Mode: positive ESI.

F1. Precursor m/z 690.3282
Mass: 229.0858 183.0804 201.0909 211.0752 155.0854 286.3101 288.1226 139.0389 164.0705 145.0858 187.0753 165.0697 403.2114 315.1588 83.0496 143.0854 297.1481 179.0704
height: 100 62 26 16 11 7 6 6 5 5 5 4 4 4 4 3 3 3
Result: Fragments with one fitting formula: 155.0854 C12H11+, 139.0389 C7H7O3+. Ranked ion formulas (unconfirmed): C39H48NO10+, score 0.23. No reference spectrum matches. Retention 630 s.

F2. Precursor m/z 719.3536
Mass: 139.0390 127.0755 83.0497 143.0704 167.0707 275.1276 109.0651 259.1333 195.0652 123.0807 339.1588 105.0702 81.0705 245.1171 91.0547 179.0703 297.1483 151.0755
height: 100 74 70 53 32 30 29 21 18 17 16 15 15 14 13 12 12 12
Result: Fragments with one fitting formula: 167.0707 C9H11O3+, 151.0755 C9H11O2+, 143.0704 C7H11O3+, 139.0390 C7H7O3+, 127.0755 C7H11O2+, 123.0807 C8H11O+, 109.0651 C7H9O+, 105.0702 C8H9+, 91.0547 C7H7+, 83.0497 C5H7O+, 81.0705 C6H9+. Ranked ion formulas (unconfirmed): C40H51N2O10+, score 0.22. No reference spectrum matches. Retention 664 s.

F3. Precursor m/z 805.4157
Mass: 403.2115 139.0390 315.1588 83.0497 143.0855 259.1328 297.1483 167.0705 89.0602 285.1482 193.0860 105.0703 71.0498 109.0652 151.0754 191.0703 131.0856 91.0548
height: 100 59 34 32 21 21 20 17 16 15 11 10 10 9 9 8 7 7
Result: Ion formula probably C46H61O12+. Confidence 0.82. Retention 660 s.
Annotated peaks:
- 403.2115 C23H31O6+
- 315.1588 C19H23O4+
- 297.1483 C19H21O3+
- 285.1482 C18H21O3+
- 259.1328 C16H19O3+
- 193.0860 C11H13O3+
- 191.0703 C11H11O3+
- 167.0705 C9H11O3+
- 151.0754 C9H11O2+
- 143.0855 C11H11+
- 139.0390 C7H7O3+
- 131.0856 C10H11+
- 109.0652 C7H9O+
- 105.0703 C8H9+
- 91.0548 C7H7+
- 83.0497 C5H7O+
- 71.0498 C4H7O+

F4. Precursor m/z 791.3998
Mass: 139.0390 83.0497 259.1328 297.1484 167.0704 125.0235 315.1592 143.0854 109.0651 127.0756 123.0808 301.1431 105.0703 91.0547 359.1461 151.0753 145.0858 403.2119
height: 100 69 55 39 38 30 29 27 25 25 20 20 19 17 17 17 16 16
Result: Fragments with one fitting formula: 145.0858 C7H13O3+, 143.0854 C11H11+, 139.0390 C7H7O3+, 127.0756 C7H11O2+, 125.0235 C6H5O3+, 123.0808 C8H11O+, 109.0651 C7H9O+, 105.0703 C8H9+, 91.0547 C7H7+, 83.0497 C5H7O+. Possible markers: 91.0547 (benzyl or tropylium). Formula: undetermined. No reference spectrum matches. Retention 634 s.

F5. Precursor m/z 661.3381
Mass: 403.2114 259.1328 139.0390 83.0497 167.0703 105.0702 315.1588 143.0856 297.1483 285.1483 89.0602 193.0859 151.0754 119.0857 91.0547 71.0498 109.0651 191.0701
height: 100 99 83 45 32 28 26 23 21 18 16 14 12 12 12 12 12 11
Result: Fragments with one fitting formula: 143.0856 C11H11+, 139.0390 C7H7O3+, 119.0857 C9H11+, 109.0651 C7H9O+, 105.0702 C8H9+, 91.0547 C7H7+, 89.0602 C4H9O2+, 83.0497 C5H7O+. Possible markers: 89.0602 (polyethylene glycol unit). Ranked ion formulas (unconfirmed): C39H49O9+, score 0.19. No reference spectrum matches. Retention 650 s.

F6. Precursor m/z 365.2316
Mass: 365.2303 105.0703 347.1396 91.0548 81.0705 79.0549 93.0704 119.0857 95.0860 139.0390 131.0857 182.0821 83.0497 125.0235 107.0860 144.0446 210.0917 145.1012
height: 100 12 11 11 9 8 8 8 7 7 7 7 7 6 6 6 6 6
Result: Fragments with one fitting formula: 145.1012 C11H13+, 139.0390 C7H7O3+, 131.0857 C10H11+, 125.0235 C6H5O3+, 119.0857 C9H11+, 107.0860 C8H11+, 105.0703 C8H9+, 95.0860 C7H11+, 93.0704 C7H9+, 91.0548 C7H7+, 83.0497 C5H7O+. Possible markers: 91.0548 (benzyl or tropylium). Formula: undetermined. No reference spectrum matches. Retention 662 s.

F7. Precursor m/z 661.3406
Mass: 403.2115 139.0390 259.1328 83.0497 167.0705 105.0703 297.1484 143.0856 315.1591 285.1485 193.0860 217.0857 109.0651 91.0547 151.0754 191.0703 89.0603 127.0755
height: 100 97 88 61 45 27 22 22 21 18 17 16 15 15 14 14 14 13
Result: Fragments with one fitting formula: 167.0705 C9H11O3+, 143.0856 C11H11+, 139.0390 C7H7O3+, 127.0755 C7H11O2+, 109.0651 C7H9O+, 105.0703 C8H9+, 91.0547 C7H7+, 89.0603 C4H9O2+, 83.0497 C5H7O+. Formula: undetermined. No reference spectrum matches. Retention 654 s.

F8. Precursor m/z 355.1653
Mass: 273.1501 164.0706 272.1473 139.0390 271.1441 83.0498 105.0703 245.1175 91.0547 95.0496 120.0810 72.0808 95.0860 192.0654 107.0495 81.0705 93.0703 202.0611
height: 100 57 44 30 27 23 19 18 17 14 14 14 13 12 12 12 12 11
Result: Ion formula probably C20H23N2O4+. This ion alone may not settle the call. Confidence 0.75. Retention 633 s.
Annotated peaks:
- 271.1441 C16H19N2O2+ (loss of C4H4O2)
- 245.1175 C15H17O3+ (loss of C5H6N2O)
- 192.0654 C10H10NO3+ (loss of C10H13NO)
- 164.0706 C9H10NO2+ (loss of C11H13NO2)
- 139.0390 C7H7O3+
- 120.0810 C8H10N+
- 107.0495 C7H7O+
- 105.0703 C8H9+
- 95.0860 C7H11+
- 95.0496 C6H7O+
- 93.0703 C7H9+
- 91.0547 C7H7+
- 83.0498 C5H7O+
- 81.0705 C6H9+
- 72.0808 C4H10N+

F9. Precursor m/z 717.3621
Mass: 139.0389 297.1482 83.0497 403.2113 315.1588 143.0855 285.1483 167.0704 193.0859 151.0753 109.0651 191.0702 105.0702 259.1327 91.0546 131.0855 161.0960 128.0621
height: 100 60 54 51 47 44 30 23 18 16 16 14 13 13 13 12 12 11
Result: Fragments with one fitting formula: 161.0960 C11H13O+, 143.0855 C11H11+, 139.0389 C7H7O3+, 131.0855 C10H11+, 109.0651 C7H9O+, 105.0702 C8H9+, 91.0546 C7H7+, 83.0497 C5H7O+. Ranked ion formulas (unconfirmed): C42H53O10+, score 0.15. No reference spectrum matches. Retention 641 s.

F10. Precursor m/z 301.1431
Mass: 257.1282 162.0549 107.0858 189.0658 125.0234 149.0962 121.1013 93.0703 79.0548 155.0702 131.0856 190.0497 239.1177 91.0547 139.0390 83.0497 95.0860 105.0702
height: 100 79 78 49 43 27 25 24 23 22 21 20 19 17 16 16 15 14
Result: Ion formula C18H21O4+; adduct and structure open. This scan alone may not settle the call. Confidence 0.97. Retention 619 s.
Annotated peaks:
- 155.0702 C8H11O3+ (loss of C10H10O)
- 149.0962 C10H13O+ (loss of C8H8O3)
- 139.0390 C7H7O3+ (loss of C11H14O)
- 131.0856 C10H11+ (loss of C8H10O4)
- 125.0234 C6H5O3+ (loss of C12H16O)
- 121.1013 C9H13+ (loss of C9H8O4)
- 107.0858 C8H11+ (loss of C10H10O4)
- 105.0702 C8H9+ (loss of C10H12O4)
- 95.0860 C7H11+
- 93.0703 C7H9+
- 91.0547 C7H7+
- 83.0497 C5H7O+
- 79.0548 C6H7+

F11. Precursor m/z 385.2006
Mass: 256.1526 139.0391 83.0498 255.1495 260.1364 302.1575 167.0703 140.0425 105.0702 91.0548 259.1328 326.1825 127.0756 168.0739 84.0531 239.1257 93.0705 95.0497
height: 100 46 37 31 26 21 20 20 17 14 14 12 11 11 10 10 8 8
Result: Ion formula probably C23H29O5+. Some main peaks are unassigned, so the spectrum may be mixed. Retention 651 s.

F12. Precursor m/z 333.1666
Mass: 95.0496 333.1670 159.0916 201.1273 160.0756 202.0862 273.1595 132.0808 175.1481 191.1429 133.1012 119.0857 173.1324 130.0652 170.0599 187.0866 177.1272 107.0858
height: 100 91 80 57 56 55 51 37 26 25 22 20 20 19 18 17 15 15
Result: Fragments with one fitting formula: 173.1324 C13H17+, 160.0756 C10H10NO+, 159.0916 C10H11N2+, 133.1012 C10H13+, 132.0808 C9H10N+, 130.0652 C9H8N+, 119.0857 C9H11+, 107.0858 C8H11+, 95.0496 C6H7O+. Possible markers: 159.0916 (tryptophan immonium), 130.0652 (indole methylene). Ranked ion formulas (unconfirmed): C15H21N6O3+, score 0.14; C15H29N2O2S2+, score 0.14. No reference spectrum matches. Retention 619 s.

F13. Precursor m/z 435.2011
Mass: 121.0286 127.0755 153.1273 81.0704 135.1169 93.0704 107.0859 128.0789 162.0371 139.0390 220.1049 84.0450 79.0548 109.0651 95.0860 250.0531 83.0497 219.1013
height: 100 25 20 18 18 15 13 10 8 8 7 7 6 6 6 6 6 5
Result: Ion formula probably C23H31O8+. Confidence 0.84. Retention 619 s.
Annotated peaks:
- 219.1013 C13H15O3+
- 153.1273 C10H17O+
- 139.0390 C7H7O3+
- 135.1169 C10H15+
- 127.0755 C7H11O2+
- 121.0286 C7H5O2+
- 109.0651 C7H9O+
- 107.0859 C8H11+
- 95.0860 C7H11+
- 93.0704 C7H9+
- 83.0497 C5H7O+
- 81.0704 C6H9+
- 79.0548 C6H7+

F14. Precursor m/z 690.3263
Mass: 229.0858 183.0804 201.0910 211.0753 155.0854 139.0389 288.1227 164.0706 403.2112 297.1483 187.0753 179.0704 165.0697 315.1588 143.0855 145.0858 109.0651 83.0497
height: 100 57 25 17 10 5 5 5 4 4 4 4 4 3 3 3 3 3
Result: Fragments with one fitting formula: 155.0854 C12H11+, 139.0389 C7H7O3+. Ranked ion formulas (unconfirmed): C39H48NO10+, score 0.11. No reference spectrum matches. Retention 635 s.

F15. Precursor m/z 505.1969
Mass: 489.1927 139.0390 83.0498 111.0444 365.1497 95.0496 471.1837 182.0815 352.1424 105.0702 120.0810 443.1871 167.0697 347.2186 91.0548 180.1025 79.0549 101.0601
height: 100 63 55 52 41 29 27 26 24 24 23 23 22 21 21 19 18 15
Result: C28H29N2O7+; most likely C28H28N2O7 as [M+H]+. No structure assigned. This scan alone may not settle the call. Confidence 0.79. Retention 657 s.
Annotated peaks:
- 365.1497 C21H21N2O4+ (loss of C7H8O3)
- 352.1424 C20H20N2O4+•
- 182.0815 C9H12NO3+
- 180.1025 C10H14NO2+
- 167.0697 C9H11O3+
- 139.0390 C7H7O3+
- 120.0810 C8H10N+
- 111.0444 C6H7O2+
- 105.0702 C8H9+
- 101.0601 C5H9O2+
- 95.0496 C6H7O+
- 91.0548 C7H7+
- 83.0498 C5H7O+
- 79.0549 C6H7+

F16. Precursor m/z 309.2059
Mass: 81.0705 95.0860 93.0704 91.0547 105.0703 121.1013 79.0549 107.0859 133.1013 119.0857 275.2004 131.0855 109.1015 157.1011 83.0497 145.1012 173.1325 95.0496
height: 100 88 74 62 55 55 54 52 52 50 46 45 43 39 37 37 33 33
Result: Fragments with one fitting formula: 173.1325 C13H17+, 145.1012 C11H13+, 133.1013 C10H13+, 131.0855 C10H11+, 121.1013 C9H13+, 119.0857 C9H11+, 109.1015 C8H13+, 107.0859 C8H11+, 105.0703 C8H9+, 95.0860 C7H11+, 95.0496 C6H7O+, 93.0704 C7H9+, 91.0547 C7H7+, 83.0497 C5H7O+, 81.0705 C6H9+. Possible markers: 91.0547 (benzyl or tropylium). Formula: undetermined. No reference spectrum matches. Retention 658 s.

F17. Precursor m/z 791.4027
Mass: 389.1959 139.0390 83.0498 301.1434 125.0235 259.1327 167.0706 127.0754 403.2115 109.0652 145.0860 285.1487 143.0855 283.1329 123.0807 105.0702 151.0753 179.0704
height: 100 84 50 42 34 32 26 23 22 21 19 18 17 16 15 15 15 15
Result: Fragments with one fitting formula: 167.0706 C9H11O3+, 145.0860 C7H13O3+, 143.0855 C11H11+, 139.0390 C7H7O3+, 127.0754 C7H11O2+, 125.0235 C6H5O3+, 123.0807 C8H11O+, 109.0652 C7H9O+, 105.0702 C8H9+, 83.0498 C5H7O+. Formula: undetermined. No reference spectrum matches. Retention 630 s.

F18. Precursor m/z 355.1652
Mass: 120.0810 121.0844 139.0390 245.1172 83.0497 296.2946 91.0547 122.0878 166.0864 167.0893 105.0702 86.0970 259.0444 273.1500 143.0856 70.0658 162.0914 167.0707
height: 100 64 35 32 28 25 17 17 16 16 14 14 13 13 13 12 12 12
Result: Ion formula probably C20H23N2O4+. Confidence 0.67. Retention 637 s.
Structure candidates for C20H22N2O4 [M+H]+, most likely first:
- 0.29 CC(=O)NC(Cc1ccccc1)C(=O)NC(Cc1ccccc1)C(=O)O
- 0.04 NC(Cc1ccccc1)C(=O)CC(=O)NC(Cc1ccccc1)C(=O)O
- 0.03 O=C(Cc1ccccc1)NCCC(=O)NC(Cc1ccccc1)C(=O)O
- 0.64 not listed
Annotated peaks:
- 245.1172 C15H17O3+ (loss of C5H6N2O)
- 167.0707 C9H11O3+ (loss of C11H12N2O)
- 166.0864 C9H12NO2+ (loss of C11H11NO2)
- 162.0914 C10H12NO+ (loss of C10H11NO3)
- 143.0856 C11H11+
- 139.0390 C7H7O3+
- 120.0810 C8H10N+
- 105.0702 C8H9+
- 91.0547 C7H7+
- 86.0970 C5H12N+
- 83.0497 C5H7O+
- 70.0658 C4H8N+

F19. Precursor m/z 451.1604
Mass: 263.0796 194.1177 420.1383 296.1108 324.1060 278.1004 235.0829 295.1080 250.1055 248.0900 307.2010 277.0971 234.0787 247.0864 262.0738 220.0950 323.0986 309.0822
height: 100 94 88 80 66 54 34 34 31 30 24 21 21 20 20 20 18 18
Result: Formula: undetermined. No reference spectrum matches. Retention 655 s.

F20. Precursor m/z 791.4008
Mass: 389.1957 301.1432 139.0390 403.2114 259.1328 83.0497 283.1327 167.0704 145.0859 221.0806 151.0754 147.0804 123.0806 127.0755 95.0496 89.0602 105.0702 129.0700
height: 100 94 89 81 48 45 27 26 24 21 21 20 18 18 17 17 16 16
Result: Fragments with one fitting formula: 147.0804 C10H11O+, 145.0859 C7H13O3+, 139.0390 C7H7O3+, 129.0700 C10H9+, 127.0755 C7H11O2+, 123.0806 C8H11O+, 105.0702 C8H9+, 95.0496 C6H7O+, 89.0602 C4H9O2+, 83.0497 C5H7O+. Possible markers: 89.0602 (polyethylene glycol unit). Formula: undetermined. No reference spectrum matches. Retention 628 s.

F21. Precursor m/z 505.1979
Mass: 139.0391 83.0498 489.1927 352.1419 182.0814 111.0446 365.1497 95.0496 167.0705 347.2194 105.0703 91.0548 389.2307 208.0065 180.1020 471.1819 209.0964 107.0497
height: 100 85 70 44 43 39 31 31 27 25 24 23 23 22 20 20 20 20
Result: C28H29N2O7+; most likely C28H28N2O7 as [M+H]+. No structure assigned. This scan alone may not settle the call. Confidence 0.78. Retention 657 s.
Annotated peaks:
- 365.1497 C21H21N2O4+ (loss of C7H8O3)
- 352.1419 C20H20N2O4+•
- 209.0964 C15H13O+
- 182.0814 C9H12NO3+
- 180.1020 C10H14NO2+
- 167.0705 C9H11O3+
- 139.0391 C7H7O3+
- 111.0446 C6H7O2+
- 107.0497 C7H7O+
- 105.0703 C8H9+
- 95.0496 C6H7O+
- 91.0548 C7H7+
- 83.0498 C5H7O+

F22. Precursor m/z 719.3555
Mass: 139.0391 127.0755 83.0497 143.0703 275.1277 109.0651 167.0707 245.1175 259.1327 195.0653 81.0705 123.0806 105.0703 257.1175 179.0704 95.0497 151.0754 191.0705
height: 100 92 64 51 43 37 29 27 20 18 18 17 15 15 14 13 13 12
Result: Fragments with one fitting formula: 167.0707 C9H11O3+, 143.0703 C7H11O3+, 139.0391 C7H7O3+, 127.0755 C7H11O2+, 123.0806 C8H11O+, 109.0651 C7H9O+, 105.0703 C8H9+, 95.0497 C6H7O+, 83.0497 C5H7O+, 81.0705 C6H9+. Ranked ion formulas (unconfirmed): C38H56O11P+, score 0.23. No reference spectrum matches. Retention 667 s.

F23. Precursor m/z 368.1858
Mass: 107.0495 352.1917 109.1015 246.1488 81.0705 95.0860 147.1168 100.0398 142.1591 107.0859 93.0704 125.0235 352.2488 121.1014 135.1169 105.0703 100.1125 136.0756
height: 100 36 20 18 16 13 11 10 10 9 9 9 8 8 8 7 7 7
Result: C22H26NO4+; most likely C22H25NO4 as [M+H]+. No structure assigned. Confidence 0.85. Retention 662 s.
Annotated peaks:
- 246.1488 C15H20NO2+ (loss of C7H6O2)
- 147.1168 C11H15+
- 136.0756 C8H10NO+
- 135.1169 C10H15+
- 125.0235 C6H5O3+
- 121.1014 C9H13+
- 109.1015 C8H13+
- 107.0859 C8H11+
- 107.0495 C7H7O+
- 105.0703 C8H9+
- 100.1125 C6H14N+
- 100.0398 C4H6NO2+
- 95.0860 C7H11+
- 93.0704 C7H9+
- 81.0705 C6H9+

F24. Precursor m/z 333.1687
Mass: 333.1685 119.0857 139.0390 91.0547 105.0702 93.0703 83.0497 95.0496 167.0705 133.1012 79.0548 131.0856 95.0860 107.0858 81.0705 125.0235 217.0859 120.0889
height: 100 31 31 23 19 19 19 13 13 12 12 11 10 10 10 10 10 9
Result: Fragments with one fitting formula: 167.0705 C9H11O3+, 139.0390 C7H7O3+, 133.1012 C10H13+, 131.0856 C10H11+, 125.0235 C6H5O3+, 119.0857 C9H11+, 107.0858 C8H11+, 105.0702 C8H9+, 95.0860 C7H11+, 95.0496 C6H7O+, 93.0703 C7H9+, 91.0547 C7H7+, 83.0497 C5H7O+, 81.0705 C6H9+, 79.0548 C6H7+. Possible markers: 91.0547 (benzyl or tropylium). Ranked ion formulas (unconfirmed): C19H25O5+, score 0.39. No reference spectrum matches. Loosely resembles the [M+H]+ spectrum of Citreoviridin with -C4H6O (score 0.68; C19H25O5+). Retention 629 s.

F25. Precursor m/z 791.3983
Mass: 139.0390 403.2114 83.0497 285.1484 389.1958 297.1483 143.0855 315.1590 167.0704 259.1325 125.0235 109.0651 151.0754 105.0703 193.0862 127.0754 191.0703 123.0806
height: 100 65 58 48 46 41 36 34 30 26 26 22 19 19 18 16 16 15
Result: Fragments with one fitting formula: 143.0855 C11H11+, 139.0390 C7H7O3+, 127.0754 C7H11O2+, 125.0235 C6H5O3+, 123.0806 C8H11O+, 109.0651 C7H9O+, 105.0703 C8H9+, 83.0497 C5H7O+. Formula: undetermined. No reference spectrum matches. Retention 639 s.

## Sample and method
Organism listed for the study: Streptomyces
Instrument: Q Exactive
Sample metadata: genotype: wild type; extract: methanol
Study: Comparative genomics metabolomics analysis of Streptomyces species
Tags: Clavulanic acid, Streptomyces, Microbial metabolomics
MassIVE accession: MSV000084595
